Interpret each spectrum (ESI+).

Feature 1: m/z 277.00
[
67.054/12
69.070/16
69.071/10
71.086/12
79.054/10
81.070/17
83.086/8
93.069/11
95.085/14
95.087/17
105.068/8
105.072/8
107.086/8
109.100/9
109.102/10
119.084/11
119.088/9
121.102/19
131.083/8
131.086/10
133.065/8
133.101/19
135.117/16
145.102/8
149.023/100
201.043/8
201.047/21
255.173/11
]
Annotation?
Low-mass fragments fit 79.054 C6H7+, 71.086 C5H11+, 69.070 C5H9+, 67.054 C5H7+. Observed at 866 s.

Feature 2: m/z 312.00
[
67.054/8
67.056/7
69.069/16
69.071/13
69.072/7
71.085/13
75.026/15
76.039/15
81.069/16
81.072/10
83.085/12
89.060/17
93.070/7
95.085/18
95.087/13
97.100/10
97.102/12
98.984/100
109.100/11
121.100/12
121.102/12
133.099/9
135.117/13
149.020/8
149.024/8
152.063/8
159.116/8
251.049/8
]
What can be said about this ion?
Low-mass fragments fit 93.070 C7H9+, 89.060 C4H9O2+, 83.085 C6H11+, 76.039 C2H6NO2+. Possible markers: 89.060 (polyethylene glycol unit). Observed at 866 s.

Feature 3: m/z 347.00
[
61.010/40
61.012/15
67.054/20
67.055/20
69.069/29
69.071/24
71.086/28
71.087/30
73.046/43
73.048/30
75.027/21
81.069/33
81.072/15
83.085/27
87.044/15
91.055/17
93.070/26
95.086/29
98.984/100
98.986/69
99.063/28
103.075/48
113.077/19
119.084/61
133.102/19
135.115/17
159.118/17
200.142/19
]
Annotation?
Low-mass fragments fit 95.086 C7H11+, 93.070 C7H9+, 91.055 C7H7+, 87.044 C4H7O2+, 83.085 C6H11+, 71.086 C5H11+. Possible markers: 91.055 (benzyl or tropylium). Observed at 866 s.

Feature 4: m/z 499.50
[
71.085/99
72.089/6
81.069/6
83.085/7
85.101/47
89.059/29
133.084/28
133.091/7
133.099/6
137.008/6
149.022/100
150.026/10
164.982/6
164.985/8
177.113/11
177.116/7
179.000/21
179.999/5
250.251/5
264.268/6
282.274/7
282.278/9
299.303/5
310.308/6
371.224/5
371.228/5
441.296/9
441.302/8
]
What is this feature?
Low-mass fragments fit 85.101 C6H13+, 83.085 C6H11+. Observed at 866 s.

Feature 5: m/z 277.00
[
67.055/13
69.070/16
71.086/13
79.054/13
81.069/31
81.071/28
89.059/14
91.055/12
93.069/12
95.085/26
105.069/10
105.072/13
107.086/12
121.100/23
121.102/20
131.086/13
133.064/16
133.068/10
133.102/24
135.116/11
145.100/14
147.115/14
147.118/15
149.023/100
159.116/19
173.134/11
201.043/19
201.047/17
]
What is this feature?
Low-mass fragments fit 149.023 C8H5O3+, 91.055 C7H7+, 79.054 C6H7+, 71.086 C5H11+, 69.070 C5H9+. Possible markers: 149.023 (phthalate). Observed at 867 s.

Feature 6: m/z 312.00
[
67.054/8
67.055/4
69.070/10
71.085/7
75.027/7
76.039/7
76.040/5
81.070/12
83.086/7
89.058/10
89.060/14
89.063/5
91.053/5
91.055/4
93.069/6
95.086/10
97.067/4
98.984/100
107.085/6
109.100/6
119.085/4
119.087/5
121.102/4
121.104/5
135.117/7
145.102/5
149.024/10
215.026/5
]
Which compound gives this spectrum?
Low-mass fragments fit 95.086 C7H11+, 89.060 C4H9O2+, 81.070 C6H9+, 69.070 C5H9+. Observed at 867 s.

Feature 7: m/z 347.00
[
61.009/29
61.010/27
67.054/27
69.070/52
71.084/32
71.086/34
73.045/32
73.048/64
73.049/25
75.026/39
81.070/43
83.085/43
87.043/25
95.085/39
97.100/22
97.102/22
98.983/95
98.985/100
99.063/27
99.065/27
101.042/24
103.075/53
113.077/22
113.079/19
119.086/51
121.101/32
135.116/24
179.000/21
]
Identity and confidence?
Low-mass fragments fit 119.086 C9H11+, 83.085 C6H11+, 81.070 C6H9+, 71.086 C5H11+, 69.070 C5H9+. Observed at 867 s.

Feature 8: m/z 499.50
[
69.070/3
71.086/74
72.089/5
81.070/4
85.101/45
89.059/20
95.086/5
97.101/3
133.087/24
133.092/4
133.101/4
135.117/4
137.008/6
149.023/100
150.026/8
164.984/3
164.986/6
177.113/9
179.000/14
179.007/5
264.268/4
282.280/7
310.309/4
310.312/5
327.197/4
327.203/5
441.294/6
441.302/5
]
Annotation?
Low-mass fragments fit 149.023 C8H5O3+, 85.101 C6H13+, 71.086 C5H11+. Possible markers: 149.023 (phthalate). Observed at 867 s.

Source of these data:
Organism listed for the study: Water
Run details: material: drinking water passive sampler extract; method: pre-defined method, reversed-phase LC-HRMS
